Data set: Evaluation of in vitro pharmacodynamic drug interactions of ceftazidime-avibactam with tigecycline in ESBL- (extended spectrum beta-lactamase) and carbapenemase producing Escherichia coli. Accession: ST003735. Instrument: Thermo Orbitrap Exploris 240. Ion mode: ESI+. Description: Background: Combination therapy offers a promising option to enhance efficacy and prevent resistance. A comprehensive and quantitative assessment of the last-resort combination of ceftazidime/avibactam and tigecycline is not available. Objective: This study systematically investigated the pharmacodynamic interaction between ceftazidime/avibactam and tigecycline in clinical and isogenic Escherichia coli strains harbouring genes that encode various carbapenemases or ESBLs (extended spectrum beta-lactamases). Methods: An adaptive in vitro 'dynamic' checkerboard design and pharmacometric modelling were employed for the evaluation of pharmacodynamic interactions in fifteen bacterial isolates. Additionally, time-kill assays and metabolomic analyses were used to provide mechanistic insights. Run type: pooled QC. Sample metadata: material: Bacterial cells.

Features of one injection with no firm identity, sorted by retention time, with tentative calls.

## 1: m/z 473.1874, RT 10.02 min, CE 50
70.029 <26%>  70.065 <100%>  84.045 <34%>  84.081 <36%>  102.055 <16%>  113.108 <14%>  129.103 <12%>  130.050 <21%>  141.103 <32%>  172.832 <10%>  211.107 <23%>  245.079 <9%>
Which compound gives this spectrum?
By mass alone: 141.103 C7H13N2O+, 130.050 C5H8NO3+, 113.108 C6H13N2+, 102.055 C4H8NO2+, 84.081 C5H10N+, 84.045 C4H6NO+, 70.065 C4H8N+, 70.029 C3H4NO+. Formula candidates: C19H29N4O10+ (score 0.46, explains 89%). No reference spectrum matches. The spectrum may be mixed.

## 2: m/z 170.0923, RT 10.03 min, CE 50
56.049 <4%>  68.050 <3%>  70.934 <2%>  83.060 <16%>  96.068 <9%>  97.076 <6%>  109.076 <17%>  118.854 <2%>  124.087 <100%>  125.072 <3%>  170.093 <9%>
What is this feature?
Likely 1-Methyl-L-histidine, Cn1cnc(CC(N)C(=O)O)c1 (C7H11N3O2, [M+H]+). Class: Carboxylic acids and derivatives.
Annotated peaks: 170.093 C7H12N3O2+ precursor; 124.087 C6H10N3+ loss of CH2O2; 109.076 C6H9N2+ loss of CH3NO2; 97.076 C5H9N2+ loss of C2H3NO2; 83.060 C4H7N2+ loss of C3H5NO2
Candidates for C7H11N3O2 [M+H]+, with the chance of each: 1-Methyl-L-histidine, Cn1cnc(CC(N)C(=O)O)c1 (0.88); not listed (0.12)

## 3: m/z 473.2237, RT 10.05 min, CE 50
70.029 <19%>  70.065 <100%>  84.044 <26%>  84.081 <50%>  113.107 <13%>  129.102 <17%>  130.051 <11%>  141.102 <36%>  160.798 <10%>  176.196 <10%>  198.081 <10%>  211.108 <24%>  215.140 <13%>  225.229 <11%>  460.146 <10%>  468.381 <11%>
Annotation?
Best ion formula, uncertain: C20H33N4O9+.
Annotated peaks: 215.140 C10H19N2O3+; 211.108 C10H15N2O3+; 141.102 C7H13N2O+; 129.102 C6H13N2O+; 113.107 C6H13N2+; 84.081 C5H10N+; 84.044 C4H6NO+; 70.065 C4H8N+; 70.029 C3H4NO+

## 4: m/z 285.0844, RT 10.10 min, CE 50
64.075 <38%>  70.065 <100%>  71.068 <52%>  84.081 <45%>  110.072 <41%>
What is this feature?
Likely formula C10H18N2O5 ([M+K]+, ion C10H18KN2O5+). This ion alone may not settle the call.
Annotated peaks: 84.081 C5H10N+; 70.065 C4H8N+

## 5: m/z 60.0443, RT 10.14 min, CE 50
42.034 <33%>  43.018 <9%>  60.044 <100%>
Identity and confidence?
Likely formula C2H5NO ([M+H]+, ion C2H6NO+).
Annotated peaks: 60.044 C2H6NO+ precursor; 43.018 C2H3O+ loss of NH3; 42.034 C2H4N+ loss of H2O
Candidates for C2H5NO [M+H]+, with the chance of each: Acetamide, CC(N)=O (0.26); Aminoacetaldehyde, NCC=O (0.05); not listed (0.69)

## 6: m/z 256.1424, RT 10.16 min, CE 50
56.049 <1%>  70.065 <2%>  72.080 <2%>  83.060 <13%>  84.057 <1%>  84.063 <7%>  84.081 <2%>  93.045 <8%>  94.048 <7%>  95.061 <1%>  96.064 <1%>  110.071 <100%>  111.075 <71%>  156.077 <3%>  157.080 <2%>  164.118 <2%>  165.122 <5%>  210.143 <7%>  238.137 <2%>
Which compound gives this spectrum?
By mass alone: 110.071 C5H8N3+, 93.045 C5H5N2+, 83.060 C4H7N2+. No formula scored well. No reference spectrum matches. The spectrum may be mixed.

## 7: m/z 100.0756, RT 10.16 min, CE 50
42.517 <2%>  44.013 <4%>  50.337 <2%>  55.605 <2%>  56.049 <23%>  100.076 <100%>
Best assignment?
Composition C5H10NO+; not identified further.
Annotated peaks: 100.076 C5H10NO+ precursor; 56.049 C3H6N+ loss of C2H4O; 44.013 CH2NO+ loss of C4H8

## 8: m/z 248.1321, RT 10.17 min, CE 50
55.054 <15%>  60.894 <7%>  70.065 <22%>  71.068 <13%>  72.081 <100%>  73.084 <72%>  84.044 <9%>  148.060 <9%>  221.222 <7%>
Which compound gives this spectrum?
Likely formula C10H18N2O5 ([M+H]+, ion C10H19N2O5+). Class: Carboxylic acids and derivatives. What was isolated is the M+1 isotope of that ion.

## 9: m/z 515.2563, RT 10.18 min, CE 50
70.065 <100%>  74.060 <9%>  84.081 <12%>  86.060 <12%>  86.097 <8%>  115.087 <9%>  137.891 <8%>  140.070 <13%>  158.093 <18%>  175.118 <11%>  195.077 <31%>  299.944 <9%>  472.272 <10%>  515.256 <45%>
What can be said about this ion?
Best ion formula, uncertain: C20H35N8O8+.
Annotated peaks: 515.256 C20H35N8O8+ precursor; 195.077 C9H11N2O3+; 158.093 C6H12N3O2+; 140.070 C7H10NO2+; 115.087 C5H11N2O+; 86.097 C5H12N+; 86.060 C4H8NO+; 84.081 C5H10N+; 74.060 C3H8NO+; 70.065 C4H8N+

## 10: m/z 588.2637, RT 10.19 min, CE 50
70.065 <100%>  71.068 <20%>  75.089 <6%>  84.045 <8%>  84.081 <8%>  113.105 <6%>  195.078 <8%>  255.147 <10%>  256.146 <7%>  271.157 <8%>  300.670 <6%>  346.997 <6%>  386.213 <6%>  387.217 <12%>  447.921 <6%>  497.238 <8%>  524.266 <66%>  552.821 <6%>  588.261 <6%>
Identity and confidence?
Likely formula C23H38N8O8S ([M+H]+, ion C23H39N8O8S+). What was isolated is the M+1 isotope of that ion.

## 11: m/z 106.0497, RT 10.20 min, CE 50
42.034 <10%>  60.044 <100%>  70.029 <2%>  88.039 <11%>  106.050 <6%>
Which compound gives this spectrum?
Likely SERINE, NC(CO)C(=O)O (C3H7NO3, [M+H]+). Class: Carboxylic acids and derivatives.
Annotated peaks: 106.050 C3H8NO3+ precursor; 88.039 C3H6NO2+ loss of H2O; 60.044 C2H6NO+ loss of CH2O2; 42.034 C2H4N+ loss of CH2O2 + H2O
Candidates for C3H7NO3 [M+H]+, with the chance of each: SERINE, NC(CO)C(=O)O (0.72); not listed (0.28)

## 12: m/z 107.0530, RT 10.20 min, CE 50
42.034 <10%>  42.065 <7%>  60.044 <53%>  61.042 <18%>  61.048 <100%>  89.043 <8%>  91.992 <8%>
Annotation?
Composition C3H8NO3+; not identified further. What was isolated is the M+1 isotope of that ion.

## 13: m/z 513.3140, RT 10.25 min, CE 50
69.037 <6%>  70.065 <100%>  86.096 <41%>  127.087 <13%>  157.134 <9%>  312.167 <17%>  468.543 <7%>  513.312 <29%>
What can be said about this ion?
Likely formula C22H40N8O6 ([M+H]+, ion C22H41N8O6+). Class: Polypeptides.
Annotated peaks: 513.312 C22H41N8O6+ precursor; 312.167 C13H22N5O4+; 157.134 C8H17N2O+; 127.087 C6H11N2O+; 86.096 C5H12N+; 70.065 C4H8N+

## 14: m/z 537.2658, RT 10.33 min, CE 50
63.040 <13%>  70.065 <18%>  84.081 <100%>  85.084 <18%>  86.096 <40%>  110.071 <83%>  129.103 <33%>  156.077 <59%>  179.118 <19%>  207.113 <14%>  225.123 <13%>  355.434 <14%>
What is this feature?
By mass alone: 156.077 C6H10N3O2+, 129.103 C6H13N2O+, 110.071 C5H8N3+, 86.096 C5H12N+, 84.081 C5H10N+, 70.065 C4H8N+. No formula scored well. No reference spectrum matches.

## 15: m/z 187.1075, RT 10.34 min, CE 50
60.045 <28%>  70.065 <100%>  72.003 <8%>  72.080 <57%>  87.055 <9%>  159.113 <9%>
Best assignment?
Tentatively Alanyl-proline, CC(N)C(=O)N1CCCC1C(=O)O or a related isomer (C8H14N2O3, [M+H]+). Class: Carboxylic acids and derivatives.
Annotated peaks: 159.113 C7H15N2O2+ loss of CO; 87.055 C3H7N2O+; 72.080 C4H10N+; 70.065 C4H8N+; 60.045 C2H6NO+
Candidates for C8H14N2O3 [M+H]+, with the chance of each: Alanyl-proline, CC(N)C(=O)N1CCCC1C(=O)O (0.60); not listed (0.40)

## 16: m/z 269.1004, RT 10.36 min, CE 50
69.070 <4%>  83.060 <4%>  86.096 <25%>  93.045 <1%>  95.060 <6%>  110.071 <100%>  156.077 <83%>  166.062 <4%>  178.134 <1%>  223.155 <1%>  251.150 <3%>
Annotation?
By mass alone: 156.077 C6H10N3O2+, 110.071 C5H8N3+, 95.060 C5H7N2+, 86.096 C5H12N+. No formula scored well. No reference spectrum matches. The spectrum may be mixed.

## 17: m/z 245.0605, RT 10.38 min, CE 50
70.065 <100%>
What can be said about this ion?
Best ion formula, uncertain: C11H15Cl2N2+. This scan alone may not settle the call. The spectrum may be mixed.
Annotated peaks: 70.065 C4H8N+

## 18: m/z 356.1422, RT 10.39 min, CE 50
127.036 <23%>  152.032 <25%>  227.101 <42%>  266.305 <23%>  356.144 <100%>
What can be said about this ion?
Composition C13H23N3NaO7+; not identified further. This scan alone may not settle the call.

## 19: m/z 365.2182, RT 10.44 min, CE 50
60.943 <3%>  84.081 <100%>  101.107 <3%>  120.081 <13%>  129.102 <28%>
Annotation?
Tentatively Lys-Phe-Ala, CC(NC(=O)C(Cc1ccccc1)NC(=O)C(N)CCCCN)C(=O)O or a related isomer (C18H28N4O4, [M+H]+).
Annotated peaks: 129.102 C6H13N2O+; 120.081 C8H10N+; 84.081 C5H10N+
Candidates for C18H28N4O4 [M+H]+, with the chance of each: Lys-Phe-Ala, CC(NC(=O)C(Cc1ccccc1)NC(=O)C(N)CCCCN)C(=O)O (0.21); not listed (0.79)

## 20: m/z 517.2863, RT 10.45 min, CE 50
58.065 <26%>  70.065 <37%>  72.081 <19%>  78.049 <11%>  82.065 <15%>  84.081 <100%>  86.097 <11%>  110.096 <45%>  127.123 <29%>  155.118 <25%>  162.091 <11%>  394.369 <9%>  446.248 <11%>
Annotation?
By mass alone: 127.123 C7H15N2+, 110.096 C7H12N+, 84.081 C5H10N+, 82.065 C5H8N+, 72.081 C4H10N+, 70.065 C4H8N+, 58.065 C3H8N+. Formula candidates: C23H41N4O9+ (score 0.18, explains 77%). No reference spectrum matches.

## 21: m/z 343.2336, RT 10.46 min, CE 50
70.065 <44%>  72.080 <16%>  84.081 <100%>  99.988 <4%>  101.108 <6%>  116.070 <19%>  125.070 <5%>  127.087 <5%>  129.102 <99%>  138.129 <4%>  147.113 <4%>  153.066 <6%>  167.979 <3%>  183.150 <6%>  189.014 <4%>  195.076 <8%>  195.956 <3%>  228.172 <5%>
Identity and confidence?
Tentatively Lys-Val-Pro, CC(C)C(NC(=O)C(N)CCCCN)C(=O)N1CCCC1C(=O)O or a related isomer (C16H30N4O4, [M+H]+). Class: Carboxylic acids and derivatives.
Annotated peaks: 183.150 C10H19N2O+; 153.066 C7H9N2O2+; 147.113 C6H15N2O2+; 129.102 C6H13N2O+; 127.087 C6H11N2O+; 125.070 C6H9N2O+; 116.070 C5H10NO2+; 101.108 C5H13N2+; 84.081 C5H10N+; 72.080 C4H10N+; 70.065 C4H8N+
Candidates for C16H30N4O4 [M+H]+, with the chance of each: Lys-Val-Pro, CC(C)C(NC(=O)C(N)CCCCN)C(=O)N1CCCC1C(=O)O (0.38); Val-Lys-Pro, CC(C)C(N)C(=O)NC(CCCCN)C(=O)N1CCCC1C(=O)O (0.03); not listed (0.59)

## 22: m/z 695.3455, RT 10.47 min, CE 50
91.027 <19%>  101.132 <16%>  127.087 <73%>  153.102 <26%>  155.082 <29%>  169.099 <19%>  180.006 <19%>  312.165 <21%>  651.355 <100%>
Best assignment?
Mass differences fit CO2 to 651.355. By mass alone: 155.082 C7H11N2O2+, 153.102 C8H13N2O+, 127.087 C6H11N2O+. No formula scored well. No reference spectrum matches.
